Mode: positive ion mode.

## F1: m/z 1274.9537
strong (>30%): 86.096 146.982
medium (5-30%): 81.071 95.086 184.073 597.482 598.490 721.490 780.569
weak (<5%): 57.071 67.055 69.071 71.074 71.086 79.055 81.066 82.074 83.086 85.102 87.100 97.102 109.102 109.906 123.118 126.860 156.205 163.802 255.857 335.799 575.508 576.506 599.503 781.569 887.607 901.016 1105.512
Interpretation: Ion formula probably C70H132NO18+. Another ion of the same compound would help confirm this. Some main peaks are unassigned, so the spectrum may be mixed. It comes off at 5.8 min.

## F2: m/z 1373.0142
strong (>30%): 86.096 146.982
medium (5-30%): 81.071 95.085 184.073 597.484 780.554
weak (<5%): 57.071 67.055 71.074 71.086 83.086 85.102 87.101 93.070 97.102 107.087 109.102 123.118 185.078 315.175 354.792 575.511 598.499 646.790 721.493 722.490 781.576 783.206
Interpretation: Fragments with one fitting formula: 95.085 C7H11+, 86.096 C5H12N+, 81.071 C6H9+. It comes off at 5.8 min.

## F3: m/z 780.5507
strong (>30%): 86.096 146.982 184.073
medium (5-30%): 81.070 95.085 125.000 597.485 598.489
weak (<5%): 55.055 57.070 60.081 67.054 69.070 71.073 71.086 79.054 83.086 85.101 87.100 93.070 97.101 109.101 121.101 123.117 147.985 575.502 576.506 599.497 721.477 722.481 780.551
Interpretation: A weak lead: PC 36:5, C44H78NO8P, [M+H]+. It comes off at 5.8 min.
Annotated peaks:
780.551 precursor
184.073 C5H15NO4P+
125.000 C2H6O4P+
95.085 C7H11+
86.096 C5H12N+
81.070 C6H9+
67.054 C5H7+
57.070 C4H9+

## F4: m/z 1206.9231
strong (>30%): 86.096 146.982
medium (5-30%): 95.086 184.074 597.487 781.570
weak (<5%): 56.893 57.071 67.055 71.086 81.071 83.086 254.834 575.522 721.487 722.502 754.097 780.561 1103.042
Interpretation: Fragments with one fitting formula: 95.086 C7H11+, 86.096 C5H12N+. It comes off at 5.8 min.

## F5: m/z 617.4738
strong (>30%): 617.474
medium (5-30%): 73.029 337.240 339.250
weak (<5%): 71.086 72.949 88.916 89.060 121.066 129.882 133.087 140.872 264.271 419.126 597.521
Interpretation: Ion formula probably C36H66NaO6+. This scan alone may not settle the call. It comes off at 5.8 min.
Annotated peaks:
617.474 precursor
339.250 C18H36NaO4+
121.066 C8H9O+
73.029 C3H5O2+
71.086 C5H11+

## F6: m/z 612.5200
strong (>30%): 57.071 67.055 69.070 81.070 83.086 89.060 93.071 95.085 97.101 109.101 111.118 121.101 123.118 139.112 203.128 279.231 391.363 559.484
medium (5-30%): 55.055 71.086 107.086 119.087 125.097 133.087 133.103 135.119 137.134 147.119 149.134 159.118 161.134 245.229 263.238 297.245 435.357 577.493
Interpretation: Ion formula probably C36H70NO6+. It comes off at 5.8 min.
Annotated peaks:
297.245 C21H31N+•
279.231 C18H31O2+
263.238 C18H31O+
203.128 C10H19O4+
159.118 C12H15+
139.112 C9H15O+
125.097 C8H13O+
121.101 C9H13+
109.101 C8H13+
107.086 C8H11+
97.101 C7H13+
95.085 C7H11+
93.071 C7H9+
83.086 C6H11+
81.070 C6H9+
71.086 C5H11+
69.070 C5H9+
67.055 C5H7+
57.071 C4H9+
55.055 C4H7+

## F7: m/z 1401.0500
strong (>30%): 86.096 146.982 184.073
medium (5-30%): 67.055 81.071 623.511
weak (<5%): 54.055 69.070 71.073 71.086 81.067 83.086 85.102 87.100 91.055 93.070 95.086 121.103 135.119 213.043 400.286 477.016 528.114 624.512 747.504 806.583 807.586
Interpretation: Fragments with one fitting formula: 86.096 C5H12N+, 81.071 C6H9+, 67.055 C5H7+. It comes off at 5.8 min.

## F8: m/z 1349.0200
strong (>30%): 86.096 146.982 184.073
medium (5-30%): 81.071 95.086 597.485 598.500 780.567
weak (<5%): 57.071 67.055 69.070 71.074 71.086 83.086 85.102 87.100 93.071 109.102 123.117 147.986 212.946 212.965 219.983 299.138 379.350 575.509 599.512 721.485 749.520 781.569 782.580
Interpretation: Fragments with one fitting formula: 95.086 C7H11+, 86.096 C5H12N+, 81.071 C6H9+. It comes off at 5.8 min.

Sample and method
Species: Homo sapiens
Acquired on: Q Exactive
Preparation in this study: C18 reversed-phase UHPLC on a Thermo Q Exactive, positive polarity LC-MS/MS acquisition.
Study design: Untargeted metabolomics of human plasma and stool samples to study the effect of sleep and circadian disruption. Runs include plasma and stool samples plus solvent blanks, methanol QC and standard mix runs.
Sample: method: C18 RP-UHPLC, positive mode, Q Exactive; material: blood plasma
Title: ONR HumanStudy
MassIVE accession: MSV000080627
